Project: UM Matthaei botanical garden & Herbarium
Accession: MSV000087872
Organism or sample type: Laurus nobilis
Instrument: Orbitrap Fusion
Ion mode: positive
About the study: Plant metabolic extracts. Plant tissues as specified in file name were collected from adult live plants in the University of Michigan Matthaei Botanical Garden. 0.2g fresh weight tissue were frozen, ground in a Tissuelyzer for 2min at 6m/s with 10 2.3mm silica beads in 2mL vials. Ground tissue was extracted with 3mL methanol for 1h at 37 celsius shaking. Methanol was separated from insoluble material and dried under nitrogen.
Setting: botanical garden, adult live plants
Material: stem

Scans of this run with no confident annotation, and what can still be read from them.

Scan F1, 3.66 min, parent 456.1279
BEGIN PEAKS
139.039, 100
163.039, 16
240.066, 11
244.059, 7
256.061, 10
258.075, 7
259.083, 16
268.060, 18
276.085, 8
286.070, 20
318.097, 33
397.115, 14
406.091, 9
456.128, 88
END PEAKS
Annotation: Best ion formula, uncertain: C23H22NO9+.
Fragment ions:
  m/z 139.039 C7H7O3+
  m/z 163.039 C9H7O3+
  m/z 240.066 C14H10NO3+
  m/z 244.059 C13H10NO4+
  m/z 256.061 C14H10NO4+
  m/z 258.075 C14H12NO4+
  m/z 259.083 C11H15O7+
  m/z 268.060 C15H10NO4+
  m/z 276.085 C14H14NO5+
  m/z 286.070 C15H12NO5+
  m/z 318.097 C16H16NO6+
  m/z 397.115 C21H19NO7+•
  m/z 406.091 C22H16NO7+
  m/z 456.128 precursor

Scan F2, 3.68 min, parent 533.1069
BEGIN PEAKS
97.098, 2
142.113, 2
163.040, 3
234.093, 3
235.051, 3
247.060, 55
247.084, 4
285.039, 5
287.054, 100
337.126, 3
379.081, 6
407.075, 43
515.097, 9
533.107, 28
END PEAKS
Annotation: Likely formula C28H20O11 ([M+H]+, ion C28H21O11+).
Fragment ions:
  m/z 247.060 C13H11O5+
  m/z 285.039 C15H9O6+
  m/z 287.054 C15H11O6+
  m/z 379.081 C21H15O7+
  m/z 407.075 C22H15O8+
  m/z 515.097 C28H19O10+
  m/z 533.107 precursor

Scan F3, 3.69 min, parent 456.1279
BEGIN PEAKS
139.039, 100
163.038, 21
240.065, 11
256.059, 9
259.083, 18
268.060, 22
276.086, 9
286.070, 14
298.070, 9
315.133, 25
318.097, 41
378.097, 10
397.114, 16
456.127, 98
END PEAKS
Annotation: Best ion formula, uncertain: C23H22NO9+.
Fragment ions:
  m/z 139.039 C7H7O3+
  m/z 163.038 C9H7O3+
  m/z 240.065 C14H10NO3+
  m/z 256.059 C14H10NO4+
  m/z 259.083 C14H13NO4+•
  m/z 268.060 C15H10NO4+
  m/z 276.086 C14H14NO5+
  m/z 286.070 C15H12NO5+
  m/z 298.070 C16H12NO5+
  m/z 318.097 C16H16NO6+
  m/z 378.097 C21H16NO6+
  m/z 397.114 C21H19NO7+•
  m/z 456.127 precursor

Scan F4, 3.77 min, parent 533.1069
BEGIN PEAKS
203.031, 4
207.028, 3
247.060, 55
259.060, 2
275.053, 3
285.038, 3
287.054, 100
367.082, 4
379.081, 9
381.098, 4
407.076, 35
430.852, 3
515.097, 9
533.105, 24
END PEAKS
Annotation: Likely formula C28H20O11 ([M+H]+, ion C28H21O11+).
Fragment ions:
  m/z 247.060 C13H11O5+
  m/z 287.054 C15H11O6+
  m/z 379.081 C21H15O7+
  m/z 407.076 C22H15O8+
  m/z 515.097 C28H19O10+
  m/z 533.105 precursor

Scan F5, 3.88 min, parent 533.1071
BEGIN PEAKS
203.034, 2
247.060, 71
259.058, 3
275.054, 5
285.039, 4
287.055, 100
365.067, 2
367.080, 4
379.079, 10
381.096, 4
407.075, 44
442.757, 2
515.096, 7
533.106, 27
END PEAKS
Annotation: Likely formula C28H20O11 ([M+H]+, ion C28H21O11+).
Fragment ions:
  m/z 247.060 C13H11O5+
  m/z 275.054 C14H11O6+
  m/z 285.039 C15H9O6+
  m/z 287.055 C15H11O6+
  m/z 379.079 C21H15O7+
  m/z 381.096 C21H17O7+
  m/z 407.075 C22H15O8+
  m/z 515.096 C28H19O10+
  m/z 533.106 precursor

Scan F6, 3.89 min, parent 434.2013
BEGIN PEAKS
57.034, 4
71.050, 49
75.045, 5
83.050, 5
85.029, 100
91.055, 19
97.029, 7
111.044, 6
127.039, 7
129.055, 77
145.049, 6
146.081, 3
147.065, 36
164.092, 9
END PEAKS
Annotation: [M+NH4]+ of C19H28O10; a weak lead is CC1OC(OC2C(OCc3ccccc3)OC(CO)C(O)C2O)C(O)C(O)C1O or something close to it.
Chance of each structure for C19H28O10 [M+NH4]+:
  0.15 hydrangeifolin I, CC1OC(OCC2OC(OCc3ccccc3)C(O)C(O)C2O)C(O)C(O)C1O
  0.12 CC1OC(OC2C(OCc3ccccc3)OC(CO)C(O)C2O)C(O)C(O)C1O
  0.73 other
Fragment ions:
  m/z 71.050 C4H7O+
  m/z 75.045 C3H7O2+
  m/z 83.050 C5H7O+
  m/z 85.029 C4H5O2+
  m/z 91.055 C7H7+
  m/z 97.029 C5H5O2+
  m/z 111.044 C6H7O2+
  m/z 127.039 C6H7O3+
  m/z 129.055 C6H9O3+
  m/z 145.049 C6H9O4+
  m/z 147.065 C6H11O4+
  m/z 164.092 C6H14NO4+

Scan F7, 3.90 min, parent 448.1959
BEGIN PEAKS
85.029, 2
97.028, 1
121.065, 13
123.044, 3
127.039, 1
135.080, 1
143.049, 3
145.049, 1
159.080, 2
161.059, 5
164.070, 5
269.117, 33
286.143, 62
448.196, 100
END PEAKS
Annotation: [M+H]+ of C23H29NO8; a weak lead is COc1cc2c(cc1O)C(Cc1ccc(OC3OC(CO)C(O)C(O)C3O)cc1)NCC2 or something close to it. Class: Isoquinolines and derivatives.
Fragment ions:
  m/z 85.029 C4H5O2+
  m/z 121.065 C8H9O+
  m/z 123.044 C7H7O2+
  m/z 143.049 C10H7O+
  m/z 161.059 C10H9O2+
  m/z 164.070 C9H10NO2+
  m/z 269.117 C17H17O3+
  m/z 286.143 C17H20NO3+
  m/z 448.196 precursor

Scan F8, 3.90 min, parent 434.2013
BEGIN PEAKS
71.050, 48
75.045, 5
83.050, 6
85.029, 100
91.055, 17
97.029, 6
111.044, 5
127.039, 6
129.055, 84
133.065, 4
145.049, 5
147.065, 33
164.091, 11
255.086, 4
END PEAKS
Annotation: [M+NH4]+ of C19H28O10; a weak lead is CC1OC(OC2C(OCc3ccccc3)OC(CO)C(O)C2O)C(O)C(O)C1O or something close to it. Class: Organooxygen compounds.
Chance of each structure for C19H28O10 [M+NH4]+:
  0.15 hydrangeifolin I, CC1OC(OCC2OC(OCc3ccccc3)C(O)C(O)C2O)C(O)C(O)C1O
  0.12 CC1OC(OC2C(OCc3ccccc3)OC(CO)C(O)C2O)C(O)C(O)C1O
  0.73 other
Fragment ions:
  m/z 71.050 C4H7O+
  m/z 75.045 C3H7O2+
  m/z 83.050 C5H7O+
  m/z 85.029 C4H5O2+
  m/z 91.055 C7H7+
  m/z 97.029 C5H5O2+
  m/z 111.044 C6H7O2+
  m/z 127.039 C6H7O3+
  m/z 129.055 C6H9O3+
  m/z 145.049 C6H9O4+
  m/z 147.065 C6H11O4+
  m/z 164.091 C6H14NO4+
  m/z 255.086 C12H15O6+

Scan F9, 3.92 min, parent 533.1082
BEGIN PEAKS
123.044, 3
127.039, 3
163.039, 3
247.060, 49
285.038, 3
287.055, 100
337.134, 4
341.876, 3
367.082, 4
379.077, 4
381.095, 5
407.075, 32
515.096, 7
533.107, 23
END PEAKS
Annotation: Likely formula C28H20O11 ([M+H]+, ion C28H21O11+).
Fragment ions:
  m/z 247.060 C13H11O5+
  m/z 287.055 C15H11O6+
  m/z 367.082 C20H15O7+
  m/z 381.095 C21H17O7+
  m/z 407.075 C22H15O8+
  m/z 515.096 C28H19O10+
  m/z 533.107 precursor

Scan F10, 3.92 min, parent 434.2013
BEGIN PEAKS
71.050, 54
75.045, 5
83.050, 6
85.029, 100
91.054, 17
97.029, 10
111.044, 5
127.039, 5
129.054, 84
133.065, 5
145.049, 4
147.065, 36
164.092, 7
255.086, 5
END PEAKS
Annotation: [M+NH4]+ of C19H28O10; a weak lead is CC1OC(OC2C(OCc3ccccc3)OC(CO)C(O)C2O)C(O)C(O)C1O or something close to it. Class: Organooxygen compounds.
Chance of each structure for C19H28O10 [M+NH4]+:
  0.15 hydrangeifolin I, CC1OC(OCC2OC(OCc3ccccc3)C(O)C(O)C2O)C(O)C(O)C1O
  0.12 CC1OC(OC2C(OCc3ccccc3)OC(CO)C(O)C2O)C(O)C(O)C1O
  0.73 other
Fragment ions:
  m/z 71.050 C4H7O+
  m/z 75.045 C3H7O2+
  m/z 83.050 C5H7O+
  m/z 85.029 C4H5O2+
  m/z 91.054 C7H7+
  m/z 97.029 C5H5O2+
  m/z 111.044 C6H7O2+
  m/z 127.039 C6H7O3+
  m/z 129.054 C6H9O3+
  m/z 133.065 C9H9O+
  m/z 147.065 C6H11O4+
  m/z 164.092 C6H14NO4+
  m/z 255.086 C12H15O6+

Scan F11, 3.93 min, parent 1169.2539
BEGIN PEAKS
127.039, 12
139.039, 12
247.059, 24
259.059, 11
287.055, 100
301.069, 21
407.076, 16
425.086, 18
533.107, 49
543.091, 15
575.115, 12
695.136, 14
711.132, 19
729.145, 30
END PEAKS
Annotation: Best ion formula, uncertain: C51H54NaO30+. Another ion of the same compound would help confirm this.
Fragment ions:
  m/z 127.039 C6H7O3+
  m/z 139.039 C7H7O3+
  m/z 287.055 C15H11O6+

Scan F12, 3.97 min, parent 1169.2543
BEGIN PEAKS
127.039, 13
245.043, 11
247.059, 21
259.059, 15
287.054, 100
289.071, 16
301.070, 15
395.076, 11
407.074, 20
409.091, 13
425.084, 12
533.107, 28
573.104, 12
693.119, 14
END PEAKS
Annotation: Best ion formula, uncertain: C51H54NaO30+. Another ion of the same compound would help confirm this.
Fragment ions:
  m/z 127.039 C6H7O3+
  m/z 247.059 C13H11O5+
  m/z 289.071 C15H13O6+
  m/z 301.070 C16H13O6+
  m/z 425.084 C20H18NaO9+

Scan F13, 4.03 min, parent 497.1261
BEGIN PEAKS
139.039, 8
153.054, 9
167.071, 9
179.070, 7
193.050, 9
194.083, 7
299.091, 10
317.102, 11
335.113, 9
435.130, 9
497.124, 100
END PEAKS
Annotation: Likely formula C20H26O13 ([M+Na]+, ion C20H26NaO13+). A better scan would help confirm this.
Chance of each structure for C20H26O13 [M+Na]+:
  0.13 COc1cc(C(=O)O)ccc1OC1OC(COC(=O)CC(C)(O)CC(=O)O)C(O)C(O)C1O (in silico)
  0.87 other
Fragment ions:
  m/z 139.039 C7H7O3+
  m/z 153.054 C8H9O3+
  m/z 167.071 C9H11O3+
  m/z 179.070 C10H11O3+
  m/z 193.050 C10H9O4+
  m/z 317.102 C17H17O6+
  m/z 335.113 C17H19O7+
  m/z 497.124 precursor

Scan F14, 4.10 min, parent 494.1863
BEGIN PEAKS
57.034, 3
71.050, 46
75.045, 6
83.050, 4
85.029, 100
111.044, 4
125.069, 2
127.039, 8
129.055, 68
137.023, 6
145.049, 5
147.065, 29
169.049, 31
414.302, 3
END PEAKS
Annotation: [M+NH4]+ of C20H28O13; a weak lead is COc1cc(C(=O)O)ccc1OC1OC(CO)C(O)C(O)C1OC1OC(C)C(O)C(O)C1O or something close to it.
Fragment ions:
  m/z 71.050 C4H7O+
  m/z 75.045 C3H7O2+
  m/z 85.029 C4H5O2+
  m/z 111.044 C6H7O2+
  m/z 127.039 C6H7O3+
  m/z 129.055 C6H9O3+
  m/z 137.023 C7H5O3+
  m/z 145.049 C6H9O4+
  m/z 147.065 C6H11O4+
  m/z 169.049 C8H9O4+

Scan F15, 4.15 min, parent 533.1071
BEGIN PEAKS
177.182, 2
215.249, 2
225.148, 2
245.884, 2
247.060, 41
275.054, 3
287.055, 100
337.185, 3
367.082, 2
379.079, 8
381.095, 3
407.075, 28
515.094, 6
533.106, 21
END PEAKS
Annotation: Likely formula C28H20O11 ([M+H]+, ion C28H21O11+).
Fragment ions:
  m/z 247.060 C13H11O5+
  m/z 287.055 C15H11O6+
  m/z 379.079 C21H15O7+
  m/z 407.075 C22H15O8+
  m/z 515.094 C28H19O10+
  m/z 533.106 precursor

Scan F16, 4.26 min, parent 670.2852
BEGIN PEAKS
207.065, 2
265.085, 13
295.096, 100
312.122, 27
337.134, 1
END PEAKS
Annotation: Ranked ion formulas (unconfirmed): C35H44NO12+ 0.21.

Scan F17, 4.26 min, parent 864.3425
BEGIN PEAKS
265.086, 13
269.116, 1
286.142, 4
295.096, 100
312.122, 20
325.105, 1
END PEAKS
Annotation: Best ion formula, uncertain: C38H58NO21+. Another ion of the same compound would help confirm this.
Fragment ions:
  m/z 265.086 C17H13O3+
  m/z 295.096 C18H15O4+
  m/z 312.122 C18H18NO4+

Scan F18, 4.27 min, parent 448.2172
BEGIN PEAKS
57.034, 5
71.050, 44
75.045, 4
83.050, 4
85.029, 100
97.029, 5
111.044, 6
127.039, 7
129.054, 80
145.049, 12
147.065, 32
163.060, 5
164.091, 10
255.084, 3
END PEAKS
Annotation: [M+NH4]+ of C20H30O10; a weak lead is CC1OC(OC2C(O)C(CO)OC(OCCc3ccccc3)C2O)C(O)C(O)C1O or something close to it. Class: Organooxygen compounds.
Chance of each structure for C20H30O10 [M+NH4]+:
  0.30 2-Phenylethyl D-rutinoside, CC1OC(OCC2OC(OCCc3ccccc3)C(O)C(O)C2O)C(O)C(O)C1O
  0.05 CC1OC(OC2C(O)C(CO)OC(OCCc3ccccc3)C2O)C(O)C(O)C1O
  0.04 CC1OC(OC2C(OCCc3ccccc3)OC(CO)C(O)C2O)C(O)C(O)C1O
  0.61 other
Fragment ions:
  m/z 57.034 C3H5O+
  m/z 71.050 C4H7O+
  m/z 75.045 C3H7O2+
  m/z 85.029 C4H5O2+
  m/z 97.029 C5H5O2+
  m/z 111.044 C6H7O2+
  m/z 127.039 C6H7O3+
  m/z 129.054 C6H9O3+
  m/z 145.049 C6H9O4+
  m/z 147.065 C6H11O4+
  m/z 163.060 C6H11O5+
  m/z 164.091 C6H14NO4+

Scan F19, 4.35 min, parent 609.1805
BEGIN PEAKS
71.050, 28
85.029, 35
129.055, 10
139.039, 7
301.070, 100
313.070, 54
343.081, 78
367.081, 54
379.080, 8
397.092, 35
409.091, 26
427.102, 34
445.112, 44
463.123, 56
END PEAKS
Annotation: [M+H]+ of C28H32O15; a weak lead is COc1cc(-c2cc(=O)c3c(O)c(C4OC(CO)C(O)C(O)C4OC4OC(C)C(O)C(O)C4O)c(O)cc3o2)ccc1O or something close to it.
Chance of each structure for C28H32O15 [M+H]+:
  0.08 COc1cc(-c2cc(=O)c3c(O)c(C4OC(CO)C(O)C(O)C4OC4OC(C)C(O)C(O)C4O)c(O)cc3o2)ccc1O
  0.05 COc1ccc(-c2cc(=O)c3c(O)c(C4OC(CO)C(O)C(O)C4OC4OC(C)C(O)C(O)C4O)c(O)cc3o2)cc1O (in silico)
  0.03 COc1cc2oc(-c3ccc(O)c(O)c3)cc(=O)c2c(O)c1C1OC(CO)C(O)C(O)C1OC1OC(C)C(O)C(O)C1O
  0.84 other
Fragment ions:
  m/z 71.050 C4H7O+
  m/z 85.029 C4H5O2+
  m/z 129.055 C6H9O3+
  m/z 139.039 C7H7O3+
  m/z 301.070 C16H13O6+
  m/z 313.070 C17H13O6+
  m/z 343.081 C18H15O7+
  m/z 367.081 C20H15O7+
  m/z 397.092 C21H17O8+
  m/z 427.102 C22H19O9+
  m/z 445.112 C22H21O10+
  m/z 463.123 C22H23O11+

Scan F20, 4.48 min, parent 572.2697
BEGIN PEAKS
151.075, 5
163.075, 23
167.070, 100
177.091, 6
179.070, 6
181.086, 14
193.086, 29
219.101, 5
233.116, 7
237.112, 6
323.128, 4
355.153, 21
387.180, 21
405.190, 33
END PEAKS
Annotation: [M+NH4]+ of C27H38O12; a weak lead is Ssioriside, COc1cc(CC(CO)C(COC2OCC(O)C(O)C2O)Cc2cc(OC)c(O)c(OC)c2)cc(OC)c1O or something close to it. Class: Lignan glycosides.
Chance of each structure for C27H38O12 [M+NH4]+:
  0.69 Ssioriside, COc1cc(CC(CO)C(COC2OCC(O)C(O)C2O)Cc2cc(OC)c(O)c(OC)c2)cc(OC)c1O
  0.31 other
Fragment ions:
  m/z 151.075 C9H11O2+
  m/z 163.075 C10H11O2+
  m/z 167.070 C9H11O3+
  m/z 177.091 C11H13O2+
  m/z 179.070 C10H11O3+
  m/z 181.086 C10H13O3+
  m/z 193.086 C11H13O3+
  m/z 219.101 C13H15O3+
  m/z 233.116 C14H17O3+
  m/z 237.112 C13H17O4+
  m/z 405.190 C22H29O7+

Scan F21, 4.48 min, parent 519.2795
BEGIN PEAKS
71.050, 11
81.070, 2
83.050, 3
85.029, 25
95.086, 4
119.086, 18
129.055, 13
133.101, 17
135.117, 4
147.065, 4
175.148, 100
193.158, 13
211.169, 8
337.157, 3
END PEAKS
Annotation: Likely formula C25H42O11 ([M+H]+, ion C25H43O11+).
Fragment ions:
  m/z 71.050 C4H7O+
  m/z 85.029 C4H5O2+
  m/z 95.086 C7H11+
  m/z 119.086 C9H11+
  m/z 129.055 C6H9O3+
  m/z 133.101 C10H13+
  m/z 147.065 C6H11O4+
  m/z 175.148 C13H19+
  m/z 193.158 C13H21O+
  m/z 211.169 C13H23O2+

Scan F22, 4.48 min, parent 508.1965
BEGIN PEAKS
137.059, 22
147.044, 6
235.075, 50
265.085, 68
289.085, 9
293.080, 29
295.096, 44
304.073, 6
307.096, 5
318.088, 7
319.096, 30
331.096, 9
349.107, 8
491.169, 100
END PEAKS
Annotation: Best ion formula, uncertain: C28H30NO8+.
Fragment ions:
  m/z 137.059 C8H9O2+
  m/z 147.044 C9H7O2+
  m/z 235.075 C16H11O2+
  m/z 265.085 C17H13O3+
  m/z 289.085 C19H13O3+
  m/z 293.080 C18H13O4+
  m/z 295.096 C18H15O4+
  m/z 307.096 C19H15O4+
  m/z 319.096 C20H15O4+
  m/z 331.096 C21H15O4+
  m/z 349.107 C21H17O5+
  m/z 491.169 C28H27O8+

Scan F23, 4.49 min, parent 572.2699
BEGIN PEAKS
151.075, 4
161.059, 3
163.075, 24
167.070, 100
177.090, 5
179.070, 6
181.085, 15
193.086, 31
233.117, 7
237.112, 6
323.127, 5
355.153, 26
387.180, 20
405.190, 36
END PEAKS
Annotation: [M+NH4]+ of C27H38O12; a weak lead is Ssioriside, COc1cc(CC(CO)C(COC2OCC(O)C(O)C2O)Cc2cc(OC)c(O)c(OC)c2)cc(OC)c1O or something close to it. Class: Lignan glycosides.
Chance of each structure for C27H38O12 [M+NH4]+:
  0.69 Ssioriside, COc1cc(CC(CO)C(COC2OCC(O)C(O)C2O)Cc2cc(OC)c(O)c(OC)c2)cc(OC)c1O
  0.31 other
Fragment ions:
  m/z 163.075 C10H11O2+
  m/z 167.070 C9H11O3+
  m/z 177.090 C11H13O2+
  m/z 179.070 C10H11O3+
  m/z 181.085 C10H13O3+
  m/z 193.086 C11H13O3+
  m/z 233.117 C14H17O3+
  m/z 237.112 C13H17O4+
  m/z 405.190 C22H29O7+

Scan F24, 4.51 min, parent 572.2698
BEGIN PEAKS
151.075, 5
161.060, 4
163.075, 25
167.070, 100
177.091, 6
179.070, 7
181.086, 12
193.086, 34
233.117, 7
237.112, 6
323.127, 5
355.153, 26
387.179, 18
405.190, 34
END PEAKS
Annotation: [M+NH4]+ of C27H38O12; a weak lead is Ssioriside, COc1cc(CC(CO)C(COC2OCC(O)C(O)C2O)Cc2cc(OC)c(O)c(OC)c2)cc(OC)c1O or something close to it. Class: Lignan glycosides.
Chance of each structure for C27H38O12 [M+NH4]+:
  0.69 Ssioriside, COc1cc(CC(CO)C(COC2OCC(O)C(O)C2O)Cc2cc(OC)c(O)c(OC)c2)cc(OC)c1O
  0.31 other
Fragment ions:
  m/z 151.075 C9H11O2+
  m/z 161.060 C10H9O2+
  m/z 163.075 C10H11O2+
  m/z 167.070 C9H11O3+
  m/z 177.091 C11H13O2+
  m/z 179.070 C10H11O3+
  m/z 181.086 C10H13O3+
  m/z 193.086 C11H13O3+
  m/z 233.117 C14H17O3+
  m/z 237.112 C13H17O4+
  m/z 405.190 C22H29O7+

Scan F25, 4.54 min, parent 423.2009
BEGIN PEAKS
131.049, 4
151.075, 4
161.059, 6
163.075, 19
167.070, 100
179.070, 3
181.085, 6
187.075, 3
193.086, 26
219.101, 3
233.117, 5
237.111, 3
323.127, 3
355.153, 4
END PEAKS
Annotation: Tentatively 5,5'-Dimethoxysecoisolariciresinol, COc1cc(CC(CO)C(CO)Cc2cc(OC)c(O)c(OC)c2)cc(OC)c1O (C22H30O8, [M+H]+). Class: Dibenzylbutane lignans.
Chance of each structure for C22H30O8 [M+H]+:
  0.56 5,5'-Dimethoxysecoisolariciresinol, COc1cc(CC(CO)C(CO)Cc2cc(OC)c(O)c(OC)c2)cc(OC)c1O
  0.04 COc1cc(CC(O)C(O)CC(O)CCc2cc(OC)c(O)c(OC)c2)ccc1O
  0.40 other
Fragment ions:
  m/z 161.059 C10H9O2+
  m/z 163.075 C10H11O2+
  m/z 167.070 C9H11O3+
  m/z 181.085 C10H13O3+
  m/z 193.086 C11H13O3+
  m/z 233.117 C14H17O3+

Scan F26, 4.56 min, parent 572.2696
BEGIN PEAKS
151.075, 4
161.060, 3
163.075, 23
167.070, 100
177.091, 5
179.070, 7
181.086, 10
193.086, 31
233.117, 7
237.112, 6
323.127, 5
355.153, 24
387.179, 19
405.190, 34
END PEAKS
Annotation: [M+NH4]+ of C27H38O12; a weak lead is Ssioriside, COc1cc(CC(CO)C(COC2OCC(O)C(O)C2O)Cc2cc(OC)c(O)c(OC)c2)cc(OC)c1O or something close to it. Class: Lignan glycosides.
Chance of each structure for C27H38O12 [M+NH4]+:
  0.69 Ssioriside, COc1cc(CC(CO)C(COC2OCC(O)C(O)C2O)Cc2cc(OC)c(O)c(OC)c2)cc(OC)c1O
  0.31 other
Fragment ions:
  m/z 163.075 C10H11O2+
  m/z 167.070 C9H11O3+
  m/z 177.091 C11H13O2+
  m/z 179.070 C10H11O3+
  m/z 181.086 C10H13O3+
  m/z 193.086 C11H13O3+
  m/z 233.117 C14H17O3+
  m/z 237.112 C13H17O4+
  m/z 405.190 C22H29O7+

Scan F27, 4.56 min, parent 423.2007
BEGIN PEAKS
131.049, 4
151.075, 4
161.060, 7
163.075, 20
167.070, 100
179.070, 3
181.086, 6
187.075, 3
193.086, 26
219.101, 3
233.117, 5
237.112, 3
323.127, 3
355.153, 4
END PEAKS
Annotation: Tentatively 5,5'-Dimethoxysecoisolariciresinol, COc1cc(CC(CO)C(CO)Cc2cc(OC)c(O)c(OC)c2)cc(OC)c1O (C22H30O8, [M+H]+). Class: Dibenzylbutane lignans.
Chance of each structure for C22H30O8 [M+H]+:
  0.56 5,5'-Dimethoxysecoisolariciresinol, COc1cc(CC(CO)C(CO)Cc2cc(OC)c(O)c(OC)c2)cc(OC)c1O
  0.04 COc1cc(CC(O)C(O)CC(O)CCc2cc(OC)c(O)c(OC)c2)ccc1O
  0.40 other
Fragment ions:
  m/z 161.060 C10H9O2+
  m/z 163.075 C10H11O2+
  m/z 167.070 C9H11O3+
  m/z 181.086 C10H13O3+
  m/z 193.086 C11H13O3+
  m/z 233.117 C14H17O3+
  m/z 355.153 C21H23O5+

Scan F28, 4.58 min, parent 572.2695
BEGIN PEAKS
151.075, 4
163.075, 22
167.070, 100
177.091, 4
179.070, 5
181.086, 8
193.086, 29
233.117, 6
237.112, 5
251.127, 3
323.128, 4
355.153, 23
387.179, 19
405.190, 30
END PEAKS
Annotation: [M+NH4]+ of C27H38O12; a weak lead is Ssioriside, COc1cc(CC(CO)C(COC2OCC(O)C(O)C2O)Cc2cc(OC)c(O)c(OC)c2)cc(OC)c1O or something close to it.
Chance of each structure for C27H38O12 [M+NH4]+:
  0.69 Ssioriside, COc1cc(CC(CO)C(COC2OCC(O)C(O)C2O)Cc2cc(OC)c(O)c(OC)c2)cc(OC)c1O
  0.31 other
Fragment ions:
  m/z 151.075 C9H11O2+
  m/z 163.075 C10H11O2+
  m/z 167.070 C9H11O3+
  m/z 179.070 C10H11O3+
  m/z 181.086 C10H13O3+
  m/z 193.086 C11H13O3+
  m/z 233.117 C14H17O3+
  m/z 237.112 C13H17O4+
  m/z 405.190 C22H29O7+

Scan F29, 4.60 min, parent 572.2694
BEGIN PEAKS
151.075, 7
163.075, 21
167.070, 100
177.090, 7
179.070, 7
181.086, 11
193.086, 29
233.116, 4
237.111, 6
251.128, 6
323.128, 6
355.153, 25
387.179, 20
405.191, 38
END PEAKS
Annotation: [M+NH4]+ of C27H38O12; a weak lead is Ssioriside, COc1cc(CC(CO)C(COC2OCC(O)C(O)C2O)Cc2cc(OC)c(O)c(OC)c2)cc(OC)c1O or something close to it. Class: Lignan glycosides.
Chance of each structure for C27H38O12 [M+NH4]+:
  0.68 Ssioriside, COc1cc(CC(CO)C(COC2OCC(O)C(O)C2O)Cc2cc(OC)c(O)c(OC)c2)cc(OC)c1O
  0.32 other
Fragment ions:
  m/z 151.075 C9H11O2+
  m/z 163.075 C10H11O2+
  m/z 167.070 C9H11O3+
  m/z 177.090 C11H13O2+
  m/z 179.070 C10H11O3+
  m/z 181.086 C10H13O3+
  m/z 193.086 C11H13O3+
  m/z 233.116 C14H17O3+
  m/z 237.111 C13H17O4+
  m/z 251.128 C14H19O4+
  m/z 405.191 C22H29O7+
